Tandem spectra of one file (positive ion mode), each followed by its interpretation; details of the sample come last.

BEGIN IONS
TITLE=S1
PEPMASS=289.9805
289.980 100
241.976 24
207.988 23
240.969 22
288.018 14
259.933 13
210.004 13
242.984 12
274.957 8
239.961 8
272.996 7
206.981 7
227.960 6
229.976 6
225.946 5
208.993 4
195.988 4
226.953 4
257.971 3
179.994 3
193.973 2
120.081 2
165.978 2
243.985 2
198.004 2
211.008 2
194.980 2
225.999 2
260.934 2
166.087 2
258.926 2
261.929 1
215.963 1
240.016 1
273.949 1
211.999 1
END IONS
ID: Likely inorganic or metal-containing ion. RT 9.9 min.

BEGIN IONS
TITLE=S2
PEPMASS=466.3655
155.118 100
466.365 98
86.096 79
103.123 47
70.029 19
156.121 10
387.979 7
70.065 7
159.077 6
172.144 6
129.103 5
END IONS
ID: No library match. Tentative formulas, best first: C26H48N3O4+ (score 0.81, explains 82%). The first would be C26H47N3O4 as [M+H]+. Under C26H48N3O4+: assigned ions: 172.144 C8H18N3O+, 159.077 C6H11N2O3+, 155.118 C8H15N2O+, 129.103 C6H13N2O+, 103.123 C5H15N2+, 86.096 C5H12N+, 70.065 C4H8N+, 70.029 C3H4NO+. RT 9.9 min.

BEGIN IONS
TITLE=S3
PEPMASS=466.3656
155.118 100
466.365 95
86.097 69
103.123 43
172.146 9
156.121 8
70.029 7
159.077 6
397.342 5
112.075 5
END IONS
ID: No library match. Tentative formulas, best first: C26H48N3O4+ (score 0.75, explains 87%). The first would be C26H47N3O4 as [M+H]+. Under C26H48N3O4+: main product ions: 397.342 C23H45N2O3+, 159.077 C6H11N2O3+, 155.118 C8H15N2O+, 112.075 C6H10NO+, 103.123 C5H15N2+, 86.097 C5H12N+, 70.029 C3H4NO+. RT 9.9 min.

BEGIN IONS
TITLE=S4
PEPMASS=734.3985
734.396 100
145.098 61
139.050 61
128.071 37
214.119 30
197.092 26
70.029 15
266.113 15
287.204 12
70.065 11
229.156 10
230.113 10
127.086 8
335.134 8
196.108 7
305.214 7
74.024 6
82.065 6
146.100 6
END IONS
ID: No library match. No confident formula. Fragments with one fitting formula: 145.098 C6H13N2O2+, 139.050 C6H7N2O2+, 128.071 C6H10NO2+, 127.086 C6H11N2O+, 82.065 C5H8N+, 74.024 C2H4NO2+, 70.065 C4H8N+, 70.029 C3H4NO+. Often a marker: 70.065 (proline immonium); isomers are possible. RT 9.9 min.

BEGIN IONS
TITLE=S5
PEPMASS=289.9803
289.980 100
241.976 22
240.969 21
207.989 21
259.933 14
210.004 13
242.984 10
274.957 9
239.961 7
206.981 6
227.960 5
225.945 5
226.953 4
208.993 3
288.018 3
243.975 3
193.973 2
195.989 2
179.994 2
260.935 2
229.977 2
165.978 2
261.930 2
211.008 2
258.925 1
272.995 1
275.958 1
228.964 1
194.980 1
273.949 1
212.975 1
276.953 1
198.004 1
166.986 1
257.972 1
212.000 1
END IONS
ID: Likely inorganic or metal-containing ion. RT 9.9 min.

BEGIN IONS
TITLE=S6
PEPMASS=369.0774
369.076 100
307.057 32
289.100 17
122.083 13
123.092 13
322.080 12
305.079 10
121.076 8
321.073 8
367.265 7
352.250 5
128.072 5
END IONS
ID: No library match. No confident formula. Losses from the precursor: CH4S to 321.073. Fragments with one fitting formula: 123.092 C7H11N2+, 121.076 C7H9N2+. RT 9.9 min.

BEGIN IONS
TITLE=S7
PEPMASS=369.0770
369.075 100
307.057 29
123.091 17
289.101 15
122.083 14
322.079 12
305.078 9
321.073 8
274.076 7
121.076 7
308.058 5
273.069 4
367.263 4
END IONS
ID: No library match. No confident formula. Losses from the precursor: CH4S to 321.073. Fragments with one fitting formula: 123.091 C7H11N2+, 121.076 C7H9N2+. RT 9.9 min.

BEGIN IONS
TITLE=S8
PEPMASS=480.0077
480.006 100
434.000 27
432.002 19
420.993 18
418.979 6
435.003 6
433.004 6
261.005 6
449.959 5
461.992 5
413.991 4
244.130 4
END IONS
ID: Likely metal adduct ion. RT 9.9 min.

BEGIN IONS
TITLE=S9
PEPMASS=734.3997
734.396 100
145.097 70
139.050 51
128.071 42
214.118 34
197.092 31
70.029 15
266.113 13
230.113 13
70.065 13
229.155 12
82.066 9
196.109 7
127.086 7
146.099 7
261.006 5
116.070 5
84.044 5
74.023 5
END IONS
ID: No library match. Tentative formulas, best first: C39H57N3NaO9+ (score 0.55, explains 93%). The first would be C39H57N3O9 as [M+Na]+. Under C39H57N3NaO9+: assigned ions: 266.113 C12H16N3O4+, 230.113 C9H16N3O4+, 229.155 C11H21N2O3+, 214.118 C9H16N3O3+, 197.092 C9H13N2O3+, 145.097 C6H13N2O2+, 139.050 C6H7N2O2+, 128.071 C6H10NO2+, 127.086 C6H11N2O+, 116.070 C5H10NO2+, 84.044 C4H6NO+, 82.066 C5H8N+, 74.023 C2H4NO2+, 70.065 C4H8N+, 70.029 C3H4NO+. RT 9.9 min.

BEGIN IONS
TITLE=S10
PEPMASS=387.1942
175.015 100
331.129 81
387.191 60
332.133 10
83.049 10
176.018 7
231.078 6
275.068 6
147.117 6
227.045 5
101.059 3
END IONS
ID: Best ion formula, uncertain: C19H32O6P+. RT 10.0 min.
Annotated peaks: 387.191 C19H32O6P+ precursor; 331.129 C15H24O6P+ (C4H8 lost); 275.068 C11H16O6P+; 231.078 C10H16O4P+; 175.015 C6H8O4P+; 147.117 C11H15+; 83.049 C5H7O+
Chance of each structure for C19H31O6P [M+H]+: 0.18 CC(C)(C)c1ccc(OP2(=O)OCC(CO)(CO)CO2)c(C(C)(C)C)c1 (in silico); 0.82 not listed

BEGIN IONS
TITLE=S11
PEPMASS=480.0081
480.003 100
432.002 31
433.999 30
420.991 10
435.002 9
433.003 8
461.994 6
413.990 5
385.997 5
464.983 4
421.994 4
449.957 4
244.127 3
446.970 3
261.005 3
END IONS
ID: Likely metal adduct ion. RT 10.0 min.

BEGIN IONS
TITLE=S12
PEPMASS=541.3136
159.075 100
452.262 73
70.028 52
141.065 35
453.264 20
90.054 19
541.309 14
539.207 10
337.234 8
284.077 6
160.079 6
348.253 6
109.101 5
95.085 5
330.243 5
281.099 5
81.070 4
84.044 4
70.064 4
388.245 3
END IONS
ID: Best ion formula, uncertain: C27H45N2O9+. RT 10.0 min.
Annotated peaks: 541.309 C27H45N2O9+ precursor; 348.253 C21H34NO3+; 330.243 C21H32NO2+; 284.077 C12H14NO7+; 159.075 C6H11N2O3+; 141.065 C6H9N2O2+; 109.101 C8H13+; 95.085 C7H11+; 90.054 C3H8NO2+; 81.070 C6H9+; 70.028 C3H4NO+

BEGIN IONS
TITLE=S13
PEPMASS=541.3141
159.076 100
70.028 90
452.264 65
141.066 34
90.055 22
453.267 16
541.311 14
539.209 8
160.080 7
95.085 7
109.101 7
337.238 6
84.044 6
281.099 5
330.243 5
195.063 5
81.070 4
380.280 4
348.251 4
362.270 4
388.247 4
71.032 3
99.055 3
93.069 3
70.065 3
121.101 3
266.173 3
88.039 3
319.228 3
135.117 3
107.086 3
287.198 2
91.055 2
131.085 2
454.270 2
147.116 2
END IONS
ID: Best ion formula, uncertain: C27H45N2O9+. RT 10.0 min.
Annotated peaks: 541.311 C27H45N2O9+ precursor; 452.264 C24H38NO7+ (C3H7NO2 lost); 337.238 C20H33O4+; 330.243 C21H32NO2+; 281.099 C9H17N2O8+; 159.076 C6H11N2O3+; 141.066 C6H9N2O2+; 109.101 C8H13+; 95.085 C7H11+; 90.055 C3H8NO2+; 84.044 C4H6NO+; 81.070 C6H9+; 70.028 C3H4NO+

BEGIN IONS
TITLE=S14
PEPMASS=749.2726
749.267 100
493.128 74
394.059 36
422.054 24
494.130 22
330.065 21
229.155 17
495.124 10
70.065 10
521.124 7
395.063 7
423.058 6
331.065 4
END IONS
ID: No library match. Tentative formulas, best first: C42H41N2O11+ (score 0.22, explains 100%). Fragments with one fitting formula: 70.065 C4H8N+. RT 10.0 min.

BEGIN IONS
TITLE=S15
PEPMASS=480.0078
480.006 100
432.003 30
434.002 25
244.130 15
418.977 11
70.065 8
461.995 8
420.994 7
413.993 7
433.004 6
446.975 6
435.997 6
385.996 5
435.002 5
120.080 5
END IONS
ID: Likely metal adduct ion. RT 10.1 min.

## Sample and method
Source: Burkholderia
Instrument: impact
Strain: Burkholderia cenocepacia J2315
Genotype: wild type
Medium: LB
Extract: solid-phase extraction
Data set: Burkholderia trimethoprim LB
